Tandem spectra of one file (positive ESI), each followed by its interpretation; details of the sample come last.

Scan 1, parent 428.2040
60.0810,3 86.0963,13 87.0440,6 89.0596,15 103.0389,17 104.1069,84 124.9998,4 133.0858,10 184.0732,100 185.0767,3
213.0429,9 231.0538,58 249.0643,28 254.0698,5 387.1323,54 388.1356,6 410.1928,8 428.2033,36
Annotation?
Probably LPC 9:1;O2, C17H34NO9P, as [M+H]+. (p = 0.86). Observed at 173 s.
Peaks: m/z 428.2033 precursor; m/z 410.1928 C17H33NO8P+ (loss of H2O); m/z 184.0732 C5H15NO4P+; m/z 133.0858 C6H13O3+; m/z 104.1069 C5H14NO+; m/z 103.0389 C4H7O3+; m/z 89.0596 C4H9O2+; m/z 87.0440 C4H7O2+; m/z 86.0963 C5H12N+

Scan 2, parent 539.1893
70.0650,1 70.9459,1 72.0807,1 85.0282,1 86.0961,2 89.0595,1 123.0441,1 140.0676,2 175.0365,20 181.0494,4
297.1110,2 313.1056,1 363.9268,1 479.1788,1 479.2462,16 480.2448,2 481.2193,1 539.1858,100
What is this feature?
Ion C27H32NaO10+, likely [M+Na]+ of C27H32O10; structure open. (p = 0.71). Observed at 173 s.
Structure candidates for C27H32O10 [M+Na]+, most likely first: COc1cc(C(O)C(CO)Oc2ccc(C(O)C(CO)c3ccc(O)c(OC)c3)cc2OC)ccc1O: 24%; none of these: 76%
Peaks: m/z 539.1858 precursor; m/z 297.1110 C18H17O4+; m/z 181.0494 C9H9O4+; m/z 175.0365 C8H8NaO3+; m/z 85.0282 C4H5O2+

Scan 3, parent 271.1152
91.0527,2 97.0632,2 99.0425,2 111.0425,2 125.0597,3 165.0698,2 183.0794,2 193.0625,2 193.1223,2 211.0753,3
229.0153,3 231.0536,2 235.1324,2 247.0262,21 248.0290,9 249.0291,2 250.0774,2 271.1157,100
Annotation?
Ion formula C11H20NaO6+; adduct and structure open. Another ion of the same compound would help confirm this. Observed at 174 s.

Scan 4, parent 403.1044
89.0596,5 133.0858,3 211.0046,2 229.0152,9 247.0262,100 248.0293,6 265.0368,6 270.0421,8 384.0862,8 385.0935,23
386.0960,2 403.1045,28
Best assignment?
Probably not a sample metabolite as such: iron adduct ion, FeC16H27O8+. (p = 0.64). Observed at 174 s.

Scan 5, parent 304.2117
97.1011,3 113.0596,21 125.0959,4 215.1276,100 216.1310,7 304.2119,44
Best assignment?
Ion C15H30NO5+, likely [M]+ of C15H30NO5; structure open. This scan alone may not settle the call. (p = 0.74). Observed at 175 s.
Structure candidates for C15H30NO5 [M]+, most likely first: C[N+](C)(CCO)CCOC(=O)CCCCCCCC(=O)O (in silico): 13%; none of these: 87%
Peaks: m/z 304.2119 precursor; m/z 215.1276 C11H19O4+ (loss of C4H11NO); m/z 125.0959 C8H13O+; m/z 113.0596 C6H9O2+

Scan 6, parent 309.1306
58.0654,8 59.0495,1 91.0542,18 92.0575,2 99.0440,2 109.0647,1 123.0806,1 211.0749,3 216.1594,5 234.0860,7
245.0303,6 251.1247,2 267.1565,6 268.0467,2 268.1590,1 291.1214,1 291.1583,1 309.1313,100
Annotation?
Ion C14H22NaO6+, likely [M+Na]+ of C14H22O6; structure open. Observed at 175 s.

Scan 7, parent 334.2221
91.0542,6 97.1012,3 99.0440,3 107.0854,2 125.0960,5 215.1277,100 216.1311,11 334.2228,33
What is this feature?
Best ion formula, uncertain: C16H32NO6+. This scan alone may not settle the call. (p = 0.87). Observed at 176 s.
Peaks: m/z 334.2228 precursor; m/z 215.1277 C11H19O4+; m/z 125.0960 C8H13O+; m/z 91.0542 C7H7+

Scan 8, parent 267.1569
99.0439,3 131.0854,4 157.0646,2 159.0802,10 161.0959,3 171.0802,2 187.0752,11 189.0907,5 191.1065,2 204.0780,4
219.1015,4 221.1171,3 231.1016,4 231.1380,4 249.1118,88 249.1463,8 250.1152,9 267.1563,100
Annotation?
Best ion formula, uncertain: C13H24NaO4+. This scan alone may not settle the call. Observed at 177 s.

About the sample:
Source given for the study: built environment
Instrument: Q Exactive
Extract: 50% ethanol
Method: C18 positive ESI Q Exactive Plus
Setting: research building
Material: plastic surface swab
Surface location: water_fountain
Dataset: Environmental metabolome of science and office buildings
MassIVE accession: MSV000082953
